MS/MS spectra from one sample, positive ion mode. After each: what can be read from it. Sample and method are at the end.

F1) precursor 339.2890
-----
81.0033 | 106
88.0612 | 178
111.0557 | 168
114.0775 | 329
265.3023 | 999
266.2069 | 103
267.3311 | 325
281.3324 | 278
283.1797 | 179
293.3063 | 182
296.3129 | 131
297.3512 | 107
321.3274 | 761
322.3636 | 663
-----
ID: Tentative composition C19H40NaO3+. This ion alone may not settle the call. Some main peaks are unassigned, so the spectrum may be mixed. It comes off at 680 s.

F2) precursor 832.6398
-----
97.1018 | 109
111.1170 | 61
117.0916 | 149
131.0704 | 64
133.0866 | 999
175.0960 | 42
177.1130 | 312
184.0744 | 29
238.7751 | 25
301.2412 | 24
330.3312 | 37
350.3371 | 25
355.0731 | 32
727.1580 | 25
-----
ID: [M+NH4]+ of C42H86O14; a weak lead is CCCCCCCCCCCCCCCCOCCOCCOCCOCCOCCOCCOCCOCCOCCOCCOCCOCCOCCO or something close to it. Class: Organooxygen compounds. Confidence 0.54. It comes off at 589 s.
Ranked candidates for C42H86O14 [M+NH4]+: CCCCCCCCCCCCCCCCOCCOCCOCCOCCOCCOCCOCCOCCOCCOCCOCCOCCOCCO 54% | something else 46%

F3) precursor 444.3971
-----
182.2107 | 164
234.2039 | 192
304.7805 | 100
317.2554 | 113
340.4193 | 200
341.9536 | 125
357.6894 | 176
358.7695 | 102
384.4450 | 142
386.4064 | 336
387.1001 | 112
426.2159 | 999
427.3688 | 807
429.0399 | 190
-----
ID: Tentative composition C28H50N3O+. Some main peaks are unassigned, so the spectrum may be mixed. It comes off at 770 s.

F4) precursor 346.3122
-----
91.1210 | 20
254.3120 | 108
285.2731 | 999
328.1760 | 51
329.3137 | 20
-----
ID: Tentative composition C23H40NO+. Some main peaks are unassigned, so the spectrum may be mixed. It comes off at 225 s.

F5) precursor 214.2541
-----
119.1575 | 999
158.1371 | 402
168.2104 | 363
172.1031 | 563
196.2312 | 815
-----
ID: The ion is C14H32N+. Some main peaks are unassigned, so the spectrum may be mixed. It comes off at 356 s.

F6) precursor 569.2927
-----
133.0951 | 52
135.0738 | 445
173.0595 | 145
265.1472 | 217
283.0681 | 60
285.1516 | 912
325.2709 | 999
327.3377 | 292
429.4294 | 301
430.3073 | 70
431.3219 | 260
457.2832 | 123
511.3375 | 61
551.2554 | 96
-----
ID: Tentative composition C36H41O6+. A better scan would help confirm this. Some main peaks are unassigned, so the spectrum may be mixed. It comes off at 326 s.

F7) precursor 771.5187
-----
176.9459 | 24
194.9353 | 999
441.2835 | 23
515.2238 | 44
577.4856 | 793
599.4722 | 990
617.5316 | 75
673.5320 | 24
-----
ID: Tentative composition C42H76O10P+. This ion alone may not settle the call. Confidence 0.52. It comes off at 1037 s.

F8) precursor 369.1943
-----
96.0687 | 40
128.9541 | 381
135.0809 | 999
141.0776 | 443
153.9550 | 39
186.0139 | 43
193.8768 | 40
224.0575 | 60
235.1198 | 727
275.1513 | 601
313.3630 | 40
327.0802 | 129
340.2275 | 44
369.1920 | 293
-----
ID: Tentative composition C20H25N4O3+. Confidence 0.68. It comes off at 177 s.

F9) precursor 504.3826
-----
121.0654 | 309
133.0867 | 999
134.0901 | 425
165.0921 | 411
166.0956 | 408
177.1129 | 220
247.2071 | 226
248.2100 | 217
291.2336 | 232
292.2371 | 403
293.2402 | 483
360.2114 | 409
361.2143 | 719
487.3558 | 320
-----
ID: Precursor loses NH3 to 487.3558. Low-mass fragments fit 165.0921 C10H13O2+, 133.0867 C6H13O3+, 121.0654 C8H9O+. Often a marker: 133.0867 (polyethylene glycol unit); isomers are possible. No confident formula. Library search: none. It comes off at 419 s.

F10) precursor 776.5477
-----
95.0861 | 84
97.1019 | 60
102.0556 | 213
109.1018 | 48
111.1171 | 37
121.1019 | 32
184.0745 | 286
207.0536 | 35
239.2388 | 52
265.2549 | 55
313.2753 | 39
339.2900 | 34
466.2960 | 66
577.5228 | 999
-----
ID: Ion C41H79NO10P+, likely [M+H]+ of C41H78NO10P; structure open. Class: Glycerophospholipids. Confidence 0.92. It comes off at 1044 s.
Ranked candidates for C41H78NO10P [M+H]+: CCCCCCCCC=CCCCCCCCC(=O)OC(COC(=O)CCCCCCCCCCCCCCC)COP(=O)(O)OCCNCC(=O)O 30% | something else 70%

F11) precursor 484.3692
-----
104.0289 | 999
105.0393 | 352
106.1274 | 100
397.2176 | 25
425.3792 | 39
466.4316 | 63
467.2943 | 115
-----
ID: Tentative composition C24H53NO6P+. What was isolated is the M+2 isotope of that ion. It comes off at 508 s.

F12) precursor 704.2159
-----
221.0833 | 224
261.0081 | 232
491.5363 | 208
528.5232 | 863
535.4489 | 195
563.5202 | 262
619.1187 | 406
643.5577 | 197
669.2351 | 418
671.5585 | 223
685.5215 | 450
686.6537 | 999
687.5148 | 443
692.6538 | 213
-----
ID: No confident formula. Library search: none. It comes off at 729 s.

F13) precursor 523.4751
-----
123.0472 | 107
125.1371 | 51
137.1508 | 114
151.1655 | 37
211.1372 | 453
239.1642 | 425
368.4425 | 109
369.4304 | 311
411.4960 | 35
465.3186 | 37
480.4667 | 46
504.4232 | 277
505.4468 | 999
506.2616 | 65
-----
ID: The ion is C33H63O4+. A better scan would help confirm this. Some main peaks are unassigned, so the spectrum may be mixed. It comes off at 900 s.

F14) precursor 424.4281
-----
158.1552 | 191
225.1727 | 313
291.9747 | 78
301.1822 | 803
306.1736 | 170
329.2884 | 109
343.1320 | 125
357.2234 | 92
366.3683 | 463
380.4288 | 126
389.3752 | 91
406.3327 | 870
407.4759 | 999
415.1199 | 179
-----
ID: Low-mass fragments fit 158.1552 C9H20NO+. No confident formula. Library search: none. It comes off at 915 s.

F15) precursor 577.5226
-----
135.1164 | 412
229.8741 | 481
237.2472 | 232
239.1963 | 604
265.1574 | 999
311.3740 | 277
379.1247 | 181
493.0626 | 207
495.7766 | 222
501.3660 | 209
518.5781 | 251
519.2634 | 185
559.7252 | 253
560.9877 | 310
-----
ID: Tentative composition C37H69O4+. A better scan would help confirm this. Some main peaks are unassigned, so the spectrum may be mixed. It comes off at 53 s.

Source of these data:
Sample origin: Homo sapiens
Instrument: LTQ Orbitrap Velos
Treatment: viral protein orf9b plasmid
Time: 48 h
Strain: HEK293T
Material: cells
Data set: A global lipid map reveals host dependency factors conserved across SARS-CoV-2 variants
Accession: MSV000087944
